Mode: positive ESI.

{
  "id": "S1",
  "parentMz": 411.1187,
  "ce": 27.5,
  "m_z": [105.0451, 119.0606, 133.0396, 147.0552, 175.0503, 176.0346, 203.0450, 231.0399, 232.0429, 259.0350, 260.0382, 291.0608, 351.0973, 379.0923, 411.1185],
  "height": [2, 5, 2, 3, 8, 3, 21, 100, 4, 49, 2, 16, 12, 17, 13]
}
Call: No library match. Candidate ion formulas, none certain: C21H19N2O7+, score 0.69. If right, neutral C21H18N2O7, [M+H]+. Under C21H19N2O7+: fragments: 379.0923 C20H15N2O6+, 351.0973 C19H15N2O5+, 291.0608 C13H11N2O6+, 259.0350 C12H7N2O5+, 231.0399 C11H7N2O4+, 203.0450 C10H7N2O3+, 175.0503 C9H7N2O2+, 119.0606 C7H7N2+. Mass differences fit CH4O to 379.0923, C2H4O2 to 351.0973.

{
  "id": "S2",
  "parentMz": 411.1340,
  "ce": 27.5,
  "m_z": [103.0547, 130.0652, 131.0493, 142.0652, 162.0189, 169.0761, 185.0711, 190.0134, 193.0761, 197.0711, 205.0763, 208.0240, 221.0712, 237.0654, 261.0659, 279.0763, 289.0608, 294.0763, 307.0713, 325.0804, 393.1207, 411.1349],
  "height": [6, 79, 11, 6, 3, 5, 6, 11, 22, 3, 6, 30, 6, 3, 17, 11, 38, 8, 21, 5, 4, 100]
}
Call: Ion C25H19N2O4+, likely [M+H]+ of C25H18N2O4; structure open. (p = 0.79).
Annotated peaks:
m/z 103.0547 C8H7+
m/z 130.0652 C9H8N+
m/z 131.0493 C9H7O+
m/z 142.0652 C10H8N+
m/z 169.0761 C11H9N2+
m/z 185.0711 C11H9N2O+
m/z 193.0761 C13H9N2+
m/z 205.0763 C14H9N2+
m/z 221.0712 C14H9N2O+
m/z 237.0654 C14H9N2O2+
m/z 261.0659 C16H9N2O2+
m/z 279.0763 C16H11N2O3+
m/z 289.0608 C17H9N2O3+
m/z 294.0763 C17H12NO4+
m/z 307.0713 C17H11N2O4+
m/z 411.1349 C25H19N2O4+ (precursor)

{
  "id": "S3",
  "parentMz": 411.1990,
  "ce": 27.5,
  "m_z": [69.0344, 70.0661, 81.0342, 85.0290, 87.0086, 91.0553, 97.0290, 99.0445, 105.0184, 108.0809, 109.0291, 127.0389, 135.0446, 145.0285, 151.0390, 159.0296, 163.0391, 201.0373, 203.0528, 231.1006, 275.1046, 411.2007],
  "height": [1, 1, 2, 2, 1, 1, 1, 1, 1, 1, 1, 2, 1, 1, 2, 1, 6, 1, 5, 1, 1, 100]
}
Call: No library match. No formula scored well. Fragments with one fitting formula: 127.0389 C6H7O3+, 109.0291 C6H5O2+, 108.0809 C7H10N+, 105.0184 C3H5O4+, 99.0445 C5H7O2+, 97.0290 C5H5O2+, 85.0290 C4H5O2+, 81.0342 C5H5O+.

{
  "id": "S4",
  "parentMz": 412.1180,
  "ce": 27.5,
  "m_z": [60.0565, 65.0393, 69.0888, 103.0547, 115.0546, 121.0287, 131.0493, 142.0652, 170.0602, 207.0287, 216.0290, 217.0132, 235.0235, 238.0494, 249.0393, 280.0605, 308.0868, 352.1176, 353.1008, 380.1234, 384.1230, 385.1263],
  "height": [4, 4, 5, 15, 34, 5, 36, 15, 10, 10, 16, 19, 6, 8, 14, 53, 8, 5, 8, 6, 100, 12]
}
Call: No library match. Candidate ion formulas, none certain: C25H18NO5+, score 0.76. Under C25H18NO5+: main product ions: 384.1230 C24H18NO4+, 280.0605 C16H10NO4+, 238.0494 C14H8NO3+, 216.0290 C11H6NO4+, 207.0287 C10H7O5+, 170.0602 C11H8NO+, 142.0652 C10H8N+, 131.0493 C9H7O+, 121.0287 C7H5O2+, 115.0546 C9H7+, 103.0547 C8H7+, 65.0393 C5H5+. Mass differences fit CO to 384.1230.

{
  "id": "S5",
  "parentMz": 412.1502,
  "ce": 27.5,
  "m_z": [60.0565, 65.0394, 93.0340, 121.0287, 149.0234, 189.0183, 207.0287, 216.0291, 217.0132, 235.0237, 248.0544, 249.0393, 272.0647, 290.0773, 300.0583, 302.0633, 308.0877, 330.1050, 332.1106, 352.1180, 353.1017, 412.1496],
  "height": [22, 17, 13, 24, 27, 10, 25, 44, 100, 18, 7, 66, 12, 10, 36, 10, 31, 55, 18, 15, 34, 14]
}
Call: Probably not a sample metabolite as such: calcium adduct ion, CaC15H29N2O7Na+. (p = 0.58).

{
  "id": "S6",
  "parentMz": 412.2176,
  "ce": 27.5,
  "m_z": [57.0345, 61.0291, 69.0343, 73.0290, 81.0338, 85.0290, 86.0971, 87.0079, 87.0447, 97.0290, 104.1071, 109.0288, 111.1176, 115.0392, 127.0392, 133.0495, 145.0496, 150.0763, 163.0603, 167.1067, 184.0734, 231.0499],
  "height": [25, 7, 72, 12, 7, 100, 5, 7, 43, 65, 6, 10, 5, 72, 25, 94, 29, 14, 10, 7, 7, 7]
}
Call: [M+NH4]+ of C17H30O10; a weak lead is CC(C)=CCCOC1OC(COC2OCC(O)(CO)C2O)C(O)C(O)C1O or something close to it. Class: Fatty Acyls. (p = 0.52).
Annotated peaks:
m/z 57.0345 C3H5O+
m/z 61.0291 C2H5O2+
m/z 69.0343 C4H5O+
m/z 73.0290 C3H5O2+
m/z 81.0338 C5H5O+
m/z 85.0290 C4H5O2+
m/z 87.0079 C3H3O3+
m/z 87.0447 C4H7O2+
m/z 97.0290 C5H5O2+
m/z 109.0288 C6H5O2+
m/z 111.1176 C8H15+
m/z 115.0392 C5H7O3+
m/z 127.0392 C6H7O3+
m/z 133.0495 C5H9O4+
m/z 145.0496 C6H9O4+
m/z 150.0763 C5H12NO4+
m/z 163.0603 C6H11O5+
m/z 167.1067 C10H15O2+

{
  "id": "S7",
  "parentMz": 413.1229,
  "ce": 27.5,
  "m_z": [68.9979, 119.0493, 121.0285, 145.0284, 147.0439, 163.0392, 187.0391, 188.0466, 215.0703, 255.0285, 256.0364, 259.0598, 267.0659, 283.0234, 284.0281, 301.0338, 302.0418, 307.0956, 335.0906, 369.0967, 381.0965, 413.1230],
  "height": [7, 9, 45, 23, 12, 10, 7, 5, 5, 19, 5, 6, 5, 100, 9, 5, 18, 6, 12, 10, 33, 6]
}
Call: Tentative composition C22H21O8+. (p = 0.58).
Annotated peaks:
m/z 68.9979 C3HO2+
m/z 119.0493 C8H7O+
m/z 121.0285 C7H5O2+
m/z 145.0284 C9H5O2+
m/z 147.0439 C9H7O2+
m/z 163.0392 C9H7O3+
m/z 187.0391 C11H7O3+
m/z 215.0703 C13H11O3+
m/z 259.0598 C14H11O5+
m/z 267.0659 C16H11O4+
m/z 301.0338 C15H9O7+
m/z 302.0418 C15H10O7+•
m/z 369.0967 C20H17O7+ (loss of C2H4O)
m/z 381.0965 C21H17O7+ (loss of CH4O)
m/z 413.1230 C22H21O8+ (precursor)

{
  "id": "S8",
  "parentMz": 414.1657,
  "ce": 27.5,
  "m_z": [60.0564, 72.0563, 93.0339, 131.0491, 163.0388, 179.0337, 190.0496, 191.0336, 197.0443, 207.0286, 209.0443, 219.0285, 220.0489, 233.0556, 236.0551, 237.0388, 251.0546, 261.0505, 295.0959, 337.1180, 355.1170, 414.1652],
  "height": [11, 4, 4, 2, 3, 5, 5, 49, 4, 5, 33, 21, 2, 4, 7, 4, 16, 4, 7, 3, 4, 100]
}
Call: Tentative composition C21H24N3O6+. (p = 0.58).
Annotated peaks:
m/z 93.0339 C6H5O+
m/z 131.0491 C9H7O+
m/z 163.0388 C9H7O3+
m/z 179.0337 C9H7O4+
m/z 190.0496 C10H8NO3+
m/z 191.0336 C10H7O4+
m/z 197.0443 C9H9O5+
m/z 207.0286 C10H7O5+
m/z 209.0443 C10H9O5+
m/z 219.0285 C11H7O5+
m/z 233.0556 C11H9N2O4+
m/z 236.0551 C11H10NO5+
m/z 237.0388 C11H9O6+
m/z 251.0546 C12H11O6+
m/z 261.0505 C12H9N2O5+
m/z 337.1180 C19H17N2O4+ (loss of C2H7NO2)
m/z 414.1652 C21H24N3O6+ (precursor)

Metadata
Study organism: Scutellaria barbata
MS platform: Q Exactive
Project: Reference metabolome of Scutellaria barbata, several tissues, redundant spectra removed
